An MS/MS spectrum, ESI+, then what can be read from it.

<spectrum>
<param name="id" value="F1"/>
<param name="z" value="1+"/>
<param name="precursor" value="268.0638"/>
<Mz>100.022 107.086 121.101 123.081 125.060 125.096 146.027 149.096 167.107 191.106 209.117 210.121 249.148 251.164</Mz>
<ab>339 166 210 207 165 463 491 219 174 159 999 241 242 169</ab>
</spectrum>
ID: Low-mass fragments fit 125.096 C8H13O+, 125.060 C7H9O2+, 123.081 C8H11O+, 121.101 C9H13+, 107.086 C8H11+. No formula scored well. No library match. It comes off at 3.0 min.

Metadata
Organism: Homo sapiens
Instrument: Q Exactive
Study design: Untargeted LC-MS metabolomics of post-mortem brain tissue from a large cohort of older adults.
Material: brain tissue
Dataset: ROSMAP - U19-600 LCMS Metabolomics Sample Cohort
